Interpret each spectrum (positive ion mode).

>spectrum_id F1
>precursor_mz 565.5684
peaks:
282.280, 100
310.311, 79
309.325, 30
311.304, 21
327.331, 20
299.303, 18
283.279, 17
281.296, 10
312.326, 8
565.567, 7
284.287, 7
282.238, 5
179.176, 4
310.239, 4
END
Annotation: [M+H]+ of C36H72N2O2; probably N-[2-(hexadecanoylamino)ethyl]octadecanamide, CCCCCCCCCCCCCCCCCC(=O)NCCNC(=O)CCCCCCCCCCCCCCC or a near isomer. tR 9.9 min.
Possible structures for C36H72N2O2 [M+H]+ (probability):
N-[2-(hexadecanoylamino)ethyl]octadecanamide, CCCCCCCCCCCCCCCCCC(=O)NCCNC(=O)CCCCCCCCCCCCCCC 0.72
something else 0.28
Peak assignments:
281.296 C18H37N2+
282.280 C18H36NO+
299.303 C18H39N2O+
309.325 C20H41N2+
310.311 C20H40NO+
311.304 C19H39N2O+
312.326 C20H42NO+
565.567 C36H73N2O2+ precursor

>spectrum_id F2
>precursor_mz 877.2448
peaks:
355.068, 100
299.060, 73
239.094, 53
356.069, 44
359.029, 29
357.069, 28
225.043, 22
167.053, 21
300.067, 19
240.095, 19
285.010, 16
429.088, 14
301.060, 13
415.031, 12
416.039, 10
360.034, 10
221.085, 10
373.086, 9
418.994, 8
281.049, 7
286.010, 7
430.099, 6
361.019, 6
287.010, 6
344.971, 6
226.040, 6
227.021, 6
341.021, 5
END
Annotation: Reads as siloxane background ion. tR 10.4 min.

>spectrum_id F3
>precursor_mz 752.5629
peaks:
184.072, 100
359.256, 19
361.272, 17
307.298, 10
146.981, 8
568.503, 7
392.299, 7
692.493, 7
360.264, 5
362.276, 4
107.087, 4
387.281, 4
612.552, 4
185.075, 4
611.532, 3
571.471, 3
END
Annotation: Tentative composition C43H79NO7P+. Likely class: Glycerophospholipids. tR 9.1 min.
Peak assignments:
307.298 C21H39O+
359.256 C23H35O3+
361.272 C23H37O3+
692.493 C40H71NO6P+ (C3H8O lost)

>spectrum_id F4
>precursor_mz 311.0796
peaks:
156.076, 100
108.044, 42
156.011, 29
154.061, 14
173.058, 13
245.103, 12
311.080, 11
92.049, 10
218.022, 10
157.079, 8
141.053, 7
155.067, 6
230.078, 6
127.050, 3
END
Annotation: Likely Sulfadimethoxine, COc1cc(NS(=O)(=O)c2ccc(N)cc2)nc(OC)n1 (C12H14N4O4S, [M+H]+). Likely class: Benzene and substituted derivatives. tR 3.8 min.
Possible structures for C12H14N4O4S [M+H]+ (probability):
Sulfadimethoxine, COc1cc(NS(=O)(=O)c2ccc(N)cc2)nc(OC)n1 0.78
sulphamoprine, COc1cc(OC)nc(NS(=O)(=O)c2ccc(N)cc2)n1 0.09
Sulfadoxine, COc1ncnc(NS(=O)(=O)c2ccc(N)cc2)c1OC 0.05
something else 0.08
Peak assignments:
92.049 C6H6N+ (piece *c1ccc(N)cc1)
108.044 C6H6NO+
141.053 C7H9O3+
154.061 C6H8N3O2+ (piece *Nc1cc(OC)nc(OC)n1)
156.011 C6H6NO2S+ (piece *S(=O)(=O)c1ccc(N)cc1)
156.076 C6H10N3O2+ (piece *Nc1cc(OC)nc(OC)n1)
218.022 C6H8N3O4S+ (piece *S(=O)(=O)Nc1cc(OC)nc(OC)n1)
245.103 C12H13N4O2+ (H2O2S lost)
311.080 C12H15N4O4S+ precursor

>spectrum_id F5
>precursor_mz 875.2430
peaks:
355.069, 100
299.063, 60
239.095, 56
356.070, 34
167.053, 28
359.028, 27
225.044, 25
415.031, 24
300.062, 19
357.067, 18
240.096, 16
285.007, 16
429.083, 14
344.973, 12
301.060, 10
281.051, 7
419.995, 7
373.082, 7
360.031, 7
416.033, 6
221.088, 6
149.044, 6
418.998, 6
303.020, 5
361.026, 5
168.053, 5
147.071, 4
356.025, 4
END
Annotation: Reads as siloxane background ion. tR 10.4 min.

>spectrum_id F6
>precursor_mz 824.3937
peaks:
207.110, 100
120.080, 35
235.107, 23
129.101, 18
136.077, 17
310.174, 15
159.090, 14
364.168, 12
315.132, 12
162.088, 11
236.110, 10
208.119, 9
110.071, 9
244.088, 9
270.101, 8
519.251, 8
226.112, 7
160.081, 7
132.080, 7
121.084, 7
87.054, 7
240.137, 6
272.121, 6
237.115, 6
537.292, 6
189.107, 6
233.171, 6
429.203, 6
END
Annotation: Small ions: 132.080 C9H10N+, 87.054 C3H7N2O+. tR 5.3 min.

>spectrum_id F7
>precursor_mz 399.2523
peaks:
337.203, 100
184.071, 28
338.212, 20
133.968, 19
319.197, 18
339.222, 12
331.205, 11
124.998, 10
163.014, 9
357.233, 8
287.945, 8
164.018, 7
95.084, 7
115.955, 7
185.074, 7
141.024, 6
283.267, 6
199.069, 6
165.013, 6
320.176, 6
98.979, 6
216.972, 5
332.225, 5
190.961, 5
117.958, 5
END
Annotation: Tentative composition C18H40O7P+. This scan alone may not settle the call. Much of the strong signal is not assigned to this ion. tR 6.6 min.

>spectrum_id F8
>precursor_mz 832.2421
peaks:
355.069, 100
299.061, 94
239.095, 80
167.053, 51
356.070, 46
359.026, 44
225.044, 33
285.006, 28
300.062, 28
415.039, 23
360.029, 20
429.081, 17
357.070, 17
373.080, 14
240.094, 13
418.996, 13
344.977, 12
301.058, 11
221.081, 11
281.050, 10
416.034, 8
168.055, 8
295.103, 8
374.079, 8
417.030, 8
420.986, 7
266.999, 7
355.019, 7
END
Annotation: Reads as siloxane background ion. tR 10.4 min.

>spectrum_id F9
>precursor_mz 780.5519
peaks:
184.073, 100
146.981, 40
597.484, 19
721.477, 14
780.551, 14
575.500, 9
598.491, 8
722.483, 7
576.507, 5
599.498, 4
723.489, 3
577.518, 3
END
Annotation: Tentative composition C42H80NNaO8P+. Likely class: Glycerophospholipids. tR 7.9 min.
Peak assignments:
146.981 C2H5NaO4P+
721.477 C39H71NaO8P+ (C3H9N lost)
780.551 C42H80NNaO8P+ precursor

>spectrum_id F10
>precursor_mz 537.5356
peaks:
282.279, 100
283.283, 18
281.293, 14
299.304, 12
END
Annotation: Tentatively N-[2-(hexadecanoylamino)ethyl]hexadecanamide, CCCCCCCCCCCCCCCC(=O)NCCNC(=O)CCCCCCCCCCCCCCC or a related isomer (C34H68N2O2, [M+H]+). Likely class: Fatty Acyls. tR 11.3 min.
Possible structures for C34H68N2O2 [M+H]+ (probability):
N-[2-(hexadecanoylamino)ethyl]hexadecanamide, CCCCCCCCCCCCCCCC(=O)NCCNC(=O)CCCCCCCCCCCCCCC 0.68
something else 0.32
Peak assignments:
281.293 C18H37N2+
282.279 C18H36NO+
299.304 C18H39N2O+

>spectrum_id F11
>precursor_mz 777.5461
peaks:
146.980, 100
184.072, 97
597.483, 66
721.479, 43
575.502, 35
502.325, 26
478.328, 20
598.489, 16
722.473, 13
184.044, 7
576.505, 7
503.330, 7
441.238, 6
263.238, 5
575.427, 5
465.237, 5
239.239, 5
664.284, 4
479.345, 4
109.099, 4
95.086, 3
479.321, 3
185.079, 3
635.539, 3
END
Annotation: Precursor loses C4H8 to 721.479, C6H12O6 to 597.483. tR 7.5 min.

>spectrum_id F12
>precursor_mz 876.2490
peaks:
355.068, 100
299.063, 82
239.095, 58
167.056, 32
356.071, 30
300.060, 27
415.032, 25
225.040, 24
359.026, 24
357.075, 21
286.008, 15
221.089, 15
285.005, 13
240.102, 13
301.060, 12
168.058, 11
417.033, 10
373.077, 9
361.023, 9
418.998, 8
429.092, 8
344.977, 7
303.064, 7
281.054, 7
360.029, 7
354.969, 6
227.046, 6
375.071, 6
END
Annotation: Reads as siloxane background ion. tR 10.3 min.

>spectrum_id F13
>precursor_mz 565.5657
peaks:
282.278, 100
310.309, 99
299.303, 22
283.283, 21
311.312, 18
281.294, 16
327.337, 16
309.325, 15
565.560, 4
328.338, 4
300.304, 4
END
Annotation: [M+H]+ of C36H72N2O2; probably N-[2-(hexadecanoylamino)ethyl]octadecanamide, CCCCCCCCCCCCCCCCCC(=O)NCCNC(=O)CCCCCCCCCCCCCCC or a near isomer. Likely class: Fatty Acyls. tR 9.4 min.
Possible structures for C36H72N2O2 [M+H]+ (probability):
N-[2-(hexadecanoylamino)ethyl]octadecanamide, CCCCCCCCCCCCCCCCCC(=O)NCCNC(=O)CCCCCCCCCCCCCCC 0.73
something else 0.27
Peak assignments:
281.294 C18H37N2+
282.278 C18H36NO+
299.303 C18H39N2O+
309.325 C20H41N2+
310.309 C20H40NO+
327.337 C20H43N2O+
565.560 C36H73N2O2+ precursor

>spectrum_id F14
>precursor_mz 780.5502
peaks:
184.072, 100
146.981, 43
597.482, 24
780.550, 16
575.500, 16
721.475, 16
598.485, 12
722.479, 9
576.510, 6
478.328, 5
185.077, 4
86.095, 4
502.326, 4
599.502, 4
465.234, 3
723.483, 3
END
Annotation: Tentative composition C42H80NNaO8P+. Likely class: Glycerophospholipids. tR 7.3 min.
Peak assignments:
86.095 C5H12N+
146.981 C2H5NaO4P+
721.475 C39H71NaO8P+ (C3H9N lost)
780.550 C42H80NNaO8P+ precursor

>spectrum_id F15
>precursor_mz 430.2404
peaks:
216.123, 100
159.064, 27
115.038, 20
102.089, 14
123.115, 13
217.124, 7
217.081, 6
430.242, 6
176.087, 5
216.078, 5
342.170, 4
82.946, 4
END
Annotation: Likely COC(=O)CCC(=O)OCCN1C(C)(C)CC(OC(=O)CCC(=O)OC)CC1(C)C (C21H35NO8, [M+H]+). Likely class: Carboxylic acids and derivatives. tR 3.3 min.
Possible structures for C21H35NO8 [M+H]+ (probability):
COC(=O)CCC(=O)OCCN1C(C)(C)CC(OC(=O)CCC(=O)OC)CC1(C)C 0.77
something else 0.23
Peak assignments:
115.038 C5H7O3+ (piece *C(=O)CCC(=O)OC)
123.115 C9H15+
159.064 C7H11O4+ (piece *CCOC(=O)CCC(=O)OC)
216.123 C10H18NO4+
342.170 C20H24NO4+ (CH12O4 lost)
430.242 C21H36NO8+ precursor

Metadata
Organism or sample type: Homo sapiens
Mass spectrometer: maXis
Study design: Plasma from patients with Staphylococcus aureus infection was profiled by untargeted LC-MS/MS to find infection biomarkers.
Run details: material: plasma
Study: S aureus infection biomarkers
Tags: GNPS, Metabolomics, plasma, human
MassIVE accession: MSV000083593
